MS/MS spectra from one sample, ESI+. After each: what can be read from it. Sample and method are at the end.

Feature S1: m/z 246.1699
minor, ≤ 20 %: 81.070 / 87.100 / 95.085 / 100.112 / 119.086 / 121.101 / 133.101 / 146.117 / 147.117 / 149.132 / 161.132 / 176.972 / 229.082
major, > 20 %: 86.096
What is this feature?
Best ion formula, uncertain: C12H24NO4+. Class: Carboxylic acids and derivatives. Retention time: 122 s.
Fragment ions: 81.070 C6H9+ | 86.096 C5H12N+ | 95.085 C7H11+ | 100.112 C6H14N+ | 119.086 C9H11+ | 121.101 C9H13+ | 133.101 C10H13+ | 146.117 C7H16NO2+ | 147.117 C11H15+ (loss of CH9NO4) | 149.132 C11H17+ (loss of CH7NO4)

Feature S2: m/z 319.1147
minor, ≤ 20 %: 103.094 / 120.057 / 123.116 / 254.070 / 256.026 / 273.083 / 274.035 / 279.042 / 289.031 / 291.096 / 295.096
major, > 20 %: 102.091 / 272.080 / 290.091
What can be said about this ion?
By mass alone: 123.116 C9H15+, 102.091 C5H12NO+. Retention time: 125 s.

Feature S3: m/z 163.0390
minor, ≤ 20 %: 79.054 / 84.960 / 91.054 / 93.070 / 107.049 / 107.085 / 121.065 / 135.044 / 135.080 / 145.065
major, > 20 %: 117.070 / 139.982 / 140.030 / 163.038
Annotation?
Mass differences fit CO to 135.044. By mass alone: 107.049 C7H7O+, 91.054 C7H7+. Often a marker: 91.054 (benzyl or tropylium); isomers are possible. Retention time: 121 s.

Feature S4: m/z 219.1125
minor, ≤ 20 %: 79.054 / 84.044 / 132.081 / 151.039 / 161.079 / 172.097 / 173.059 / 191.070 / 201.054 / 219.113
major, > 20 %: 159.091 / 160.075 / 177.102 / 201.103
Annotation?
Ion C12H15N2O2+, likely [M+H]+ of C12H14N2O2; structure open. Retention time: 131 s.
Fragment ions: 79.054 C6H7+ | 84.044 C4H6NO+ | 132.081 C9H10N+ (loss of C3H5NO2) | 159.091 C10H11N2+ (loss of C2H4O2) | 160.075 C10H10NO+ (loss of C2H5NO) | 173.059 C11H9O2+ (loss of CH6N2) | 177.102 C10H13N2O+ (loss of C2H2O) | 201.103 C12H13N2O+ (loss of H2O) | 219.113 C12H15N2O2+ (precursor)

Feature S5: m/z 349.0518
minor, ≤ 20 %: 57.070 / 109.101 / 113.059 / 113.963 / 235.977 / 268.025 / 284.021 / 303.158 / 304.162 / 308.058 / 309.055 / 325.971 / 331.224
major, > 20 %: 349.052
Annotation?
Best ion formula, uncertain: C14H14NaO9+. Another ion of the same compound would help confirm this. Retention time: 128 s.

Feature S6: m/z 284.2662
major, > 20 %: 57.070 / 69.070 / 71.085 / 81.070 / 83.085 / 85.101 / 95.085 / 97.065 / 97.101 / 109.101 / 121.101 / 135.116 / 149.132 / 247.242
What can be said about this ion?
Best ion formula, uncertain: C18H35O2+. What was isolated is the M+1 isotope of that ion. Retention time: 126 s.

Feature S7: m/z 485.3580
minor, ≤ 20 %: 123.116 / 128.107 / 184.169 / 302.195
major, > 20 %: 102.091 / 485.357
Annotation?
[M+H]+ of C26H48N2O6, probably CC1(C)CC(OC(=O)CCC(=O)OC2CC(C)(C)N(CCO)C(C)(C)C2)CC(C)(C)N1CCO. Class: Piperidines. Retention time: 136 s.
Chance of each structure for C26H48N2O6 [M+H]+: CC1(C)CC(OC(=O)CCC(=O)OC2CC(C)(C)N(CCO)C(C)(C)C2)CC(C)(C)N1CCO, p=72% | CCON1C(C)(C)CC(OC(=O)CCC(=O)OC2CC(C)(C)N(OCC)C(C)(C)C2)CC1(C)C, p=4% | not listed, p=24%
Fragment ions: 102.091 C5H12NO+ | 123.116 C9H15+ | 184.169 C11H22NO+ (piece *C1CC(C)(C)N(CCO)C(C)(C)C1) | 302.195 C15H28NO5+ (piece *OC(=O)CCC(=O)OC1CC(C)(C)N(CCO)C(C)(C)C1) | 485.357 C26H49N2O6+ (precursor)

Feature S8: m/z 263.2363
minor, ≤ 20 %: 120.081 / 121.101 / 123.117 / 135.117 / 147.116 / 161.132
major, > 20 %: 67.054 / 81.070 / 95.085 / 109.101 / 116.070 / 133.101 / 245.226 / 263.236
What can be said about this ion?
Mass differences fit H2O to 245.226. By mass alone: 161.132 C12H17+, 147.116 C11H15+, 135.117 C10H15+, 133.101 C10H13+, 123.117 C9H15+, 121.101 C9H13+, 109.101 C8H13+, 95.085 C7H11+, 81.070 C6H9+, 67.054 C5H7+. Retention time: 122 s.

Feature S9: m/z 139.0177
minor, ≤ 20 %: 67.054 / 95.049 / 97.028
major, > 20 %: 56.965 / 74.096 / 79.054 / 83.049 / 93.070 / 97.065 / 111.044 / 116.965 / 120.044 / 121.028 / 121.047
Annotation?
Unknown. Retention time: 134 s.

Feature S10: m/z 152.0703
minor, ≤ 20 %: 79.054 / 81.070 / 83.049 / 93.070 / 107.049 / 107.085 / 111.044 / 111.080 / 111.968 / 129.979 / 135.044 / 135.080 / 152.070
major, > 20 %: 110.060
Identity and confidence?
Ion C8H10NO2+, likely [M+H]+ of C8H9NO2; structure open. Retention time: 131 s.
Chance of each structure for C8H9NO2 [M+H]+: Acetaminophen, CC(=O)Nc1ccc(O)cc1, p=50% | 3-Acetamidophenol, CC(=O)Nc1cccc(O)c1, p=13% | N-(6-oxocyclohexa-1,4-dien-1-yl)acetamide, CC(=O)NC1=CCC=CC1=O, p=3% | not listed, p=34%
Fragment ions: 79.054 C6H7+ (loss of C2H3NO2) | 81.070 C6H9+ (loss of C2HNO2) | 83.049 C5H7O+ (loss of C3H3NO) | 93.070 C7H9+ (loss of CHNO2) | 107.049 C7H7O+ (loss of CH3NO) | 110.060 C6H8NO+ (loss of C2H2O) | 111.044 C6H7O2+ (loss of C2H3N) | 135.044 C8H7O2+ (loss of NH3) | 152.070 C8H10NO2+ (precursor)

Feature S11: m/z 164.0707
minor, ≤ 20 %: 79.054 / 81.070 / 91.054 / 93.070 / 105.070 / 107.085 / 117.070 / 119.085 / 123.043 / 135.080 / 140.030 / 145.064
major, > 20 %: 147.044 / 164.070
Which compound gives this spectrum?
Best ion formula, uncertain: C9H10NO2+. Retention time: 133 s.
Fragment ions: 79.054 C6H7+ (loss of C3H3NO2) | 81.070 C6H9+ (loss of C3HNO2) | 91.054 C7H7+ (loss of C2H3NO2) | 93.070 C7H9+ (loss of C2HNO2) | 105.070 C8H9+ (loss of CHNO2) | 123.043 C7H7O2+ (loss of C2H3N) | 147.044 C9H7O2+ (loss of NH3) | 164.070 C9H10NO2+ (precursor)

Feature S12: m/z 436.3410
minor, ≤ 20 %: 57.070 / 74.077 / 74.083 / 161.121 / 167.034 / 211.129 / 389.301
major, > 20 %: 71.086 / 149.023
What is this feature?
Ion C26H46NO4+, likely [M+NH4]+ of C26H42O4; structure open. Class: Benzene and substituted derivatives. Retention time: 133 s.
Chance of each structure for C26H42O4 [M+NH4]+: Dinonyl phthalate, CCCCCCCCCOC(=O)c1ccccc1C(=O)OCCCCCCCCC, p=11% | Octyl decyl phthalate, CCCCCCCCCCOC(=O)c1ccccc1C(=O)OCCCCCCCC, p=5% | 1-O-heptyl 2-O-undecyl benzene-1,2-dicarboxylate, CCCCCCCCCCCOC(=O)c1ccccc1C(=O)OCCCCCCC, p=4% | bis(2-ethylheptyl) benzene-1,2-dicarboxylate, CCCCCC(CC)COC(=O)c1ccccc1C(=O)OCC(CC)CCCCC, p=3% | not listed, p=77%
Fragment ions: 57.070 C4H9+ | 71.086 C5H11+ | 149.023 C8H5O3+ | 167.034 C8H7O4+

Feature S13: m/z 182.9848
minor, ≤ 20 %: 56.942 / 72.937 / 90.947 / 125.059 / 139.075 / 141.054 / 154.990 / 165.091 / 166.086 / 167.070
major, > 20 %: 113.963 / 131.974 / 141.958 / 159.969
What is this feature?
Likely inorganic or metal-containing ion. Retention time: 129 s.

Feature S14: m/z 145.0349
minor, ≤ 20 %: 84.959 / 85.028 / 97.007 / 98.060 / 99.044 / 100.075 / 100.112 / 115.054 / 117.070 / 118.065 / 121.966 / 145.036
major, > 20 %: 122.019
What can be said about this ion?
Unknown. Retention time: 124 s.

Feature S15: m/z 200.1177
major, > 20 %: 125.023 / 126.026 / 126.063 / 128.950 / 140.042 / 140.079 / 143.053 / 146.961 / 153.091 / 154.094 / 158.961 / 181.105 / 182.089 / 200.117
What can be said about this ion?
No annotation. Retention time: 137 s.

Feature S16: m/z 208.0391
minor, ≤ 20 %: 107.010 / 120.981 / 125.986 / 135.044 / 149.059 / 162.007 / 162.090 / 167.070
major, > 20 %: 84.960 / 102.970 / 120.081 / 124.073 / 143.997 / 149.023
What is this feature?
Likely inorganic or metal-containing ion. A better scan would help confirm this. Retention time: 135 s.

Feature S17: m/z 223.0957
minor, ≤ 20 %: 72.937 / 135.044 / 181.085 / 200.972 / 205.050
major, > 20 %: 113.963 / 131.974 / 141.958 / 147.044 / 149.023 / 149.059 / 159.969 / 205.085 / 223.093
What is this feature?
Ion C12H15O4+, likely [M+H]+ of C12H14O4; structure open. Retention time: 133 s.

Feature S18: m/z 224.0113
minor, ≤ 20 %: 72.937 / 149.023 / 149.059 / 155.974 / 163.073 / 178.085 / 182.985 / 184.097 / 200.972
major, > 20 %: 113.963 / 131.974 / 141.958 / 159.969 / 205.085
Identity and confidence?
Probably not a sample metabolite as such: iron adduct ion, FeC7H10N3O2+. Retention time: 131 s.

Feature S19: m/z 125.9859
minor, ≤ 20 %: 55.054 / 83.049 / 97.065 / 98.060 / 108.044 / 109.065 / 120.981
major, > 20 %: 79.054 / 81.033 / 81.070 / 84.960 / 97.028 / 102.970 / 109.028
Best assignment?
Unknown. Retention time: 126 s.

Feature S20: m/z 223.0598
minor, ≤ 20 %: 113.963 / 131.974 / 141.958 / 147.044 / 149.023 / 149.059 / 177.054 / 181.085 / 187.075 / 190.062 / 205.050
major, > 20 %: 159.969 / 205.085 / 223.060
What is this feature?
Ion C11H11O5+, likely [M+H]+ of C11H10O5; structure open. Retention time: 136 s.

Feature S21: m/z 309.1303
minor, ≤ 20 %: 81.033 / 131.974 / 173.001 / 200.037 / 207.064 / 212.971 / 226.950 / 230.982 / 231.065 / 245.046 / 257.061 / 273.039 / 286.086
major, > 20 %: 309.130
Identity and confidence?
The ion is C14H22NaO6+. A better scan would help confirm this. Retention time: 138 s.

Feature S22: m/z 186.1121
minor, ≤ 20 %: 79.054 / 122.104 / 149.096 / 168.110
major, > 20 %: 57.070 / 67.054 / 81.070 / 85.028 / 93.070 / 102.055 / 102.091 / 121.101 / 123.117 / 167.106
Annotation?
Ion C9H16NO3+, likely [M+H]+ of C9H15NO3; structure open. Retention time: 121 s.
Chance of each structure for C9H15NO3 [M+H]+: CC(=O)CC(=O)NC(=O)CC(C)C (in silico), p=7% | 2-methyl-N-(3-oxobutanoyl)butanamide, CCC(C)C(=O)NC(=O)CC(C)=O, p=6% | N-(3-oxobutanoyl)pentanamide, CCCCC(=O)NC(=O)CC(C)=O, p=4% | not listed, p=83%
Fragment ions: 57.070 C4H9+ | 67.054 C5H7+ | 79.054 C6H7+ | 81.070 C6H9+ | 85.028 C4H5O2+ | 93.070 C7H9+ (loss of C2H7NO3) | 102.055 C4H8NO2+ (loss of C5H8O) | 102.091 C5H12NO+ (loss of C4H4O2)

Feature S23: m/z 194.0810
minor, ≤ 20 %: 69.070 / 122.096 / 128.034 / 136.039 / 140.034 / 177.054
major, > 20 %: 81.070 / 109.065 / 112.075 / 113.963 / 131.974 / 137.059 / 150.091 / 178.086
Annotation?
The ion is C10H12NO3+. A better scan would help confirm this. Retention time: 129 s.
Fragment ions: 69.070 C5H9+ | 81.070 C6H9+ | 109.065 C7H9O+ (loss of C3H3NO2) | 112.075 C6H10NO+ (loss of C4H2O2) | 122.096 C8H12N+ (loss of C2O3) | 128.034 C5H6NO3+ (loss of C5H6) | 136.039 C7H6NO2+ (loss of C3H6O) | 137.059 C8H9O2+ (loss of C2H3NO) | 140.034 C6H6NO3+ (loss of C4H6) | 150.091 C9H12NO+ (loss of CO2) | 177.054 C10H9O3+ (loss of NH3)

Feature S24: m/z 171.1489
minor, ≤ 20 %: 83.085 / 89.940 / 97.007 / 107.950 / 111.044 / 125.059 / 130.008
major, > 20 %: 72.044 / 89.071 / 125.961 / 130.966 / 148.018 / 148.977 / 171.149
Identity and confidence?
Best ion formula, uncertain: C9H19N2O+. Some main peaks are unassigned, so the spectrum may be mixed. Retention time: 124 s.

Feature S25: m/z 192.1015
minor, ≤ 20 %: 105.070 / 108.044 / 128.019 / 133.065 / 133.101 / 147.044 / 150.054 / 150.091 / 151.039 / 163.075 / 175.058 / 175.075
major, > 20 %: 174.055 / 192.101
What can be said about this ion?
The ion is C11H14NO2+. A better scan would help confirm this. Retention time: 130 s.

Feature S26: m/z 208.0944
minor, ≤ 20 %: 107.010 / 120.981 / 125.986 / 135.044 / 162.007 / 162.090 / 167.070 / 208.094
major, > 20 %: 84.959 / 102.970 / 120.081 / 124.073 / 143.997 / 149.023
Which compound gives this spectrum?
Best ion formula, uncertain: C9H15NNaO3+. Another ion of the same compound would help confirm this. Some main peaks are unassigned, so the spectrum may be mixed. Retention time: 133 s.

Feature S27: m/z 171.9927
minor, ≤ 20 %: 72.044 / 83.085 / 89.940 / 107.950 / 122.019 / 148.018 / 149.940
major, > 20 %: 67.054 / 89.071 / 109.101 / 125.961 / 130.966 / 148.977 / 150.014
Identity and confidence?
Probably not a sample metabolite as such: iron adduct ion, FeC4H8N2O2+. Retention time: 128 s.

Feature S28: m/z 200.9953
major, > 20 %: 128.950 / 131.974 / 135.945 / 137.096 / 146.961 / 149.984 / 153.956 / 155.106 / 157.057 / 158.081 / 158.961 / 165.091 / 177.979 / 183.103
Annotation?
Probably not a sample metabolite as such: iron adduct ion, FeC5H9N2O3+. Retention time: 137 s.

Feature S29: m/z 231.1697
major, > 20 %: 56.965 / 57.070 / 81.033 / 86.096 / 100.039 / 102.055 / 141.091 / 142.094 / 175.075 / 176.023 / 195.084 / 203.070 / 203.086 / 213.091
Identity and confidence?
Best ion formula, uncertain: C11H23N2O3+. A better scan would help confirm this. Retention time: 125 s.

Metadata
Species: Alternaria
MS platform: Q Exactive
This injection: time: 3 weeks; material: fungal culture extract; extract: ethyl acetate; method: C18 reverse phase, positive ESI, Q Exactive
Dataset: Chemical and Genetic Fungal Diversity
Keywords: LCMS, ALTERNARIA
MassIVE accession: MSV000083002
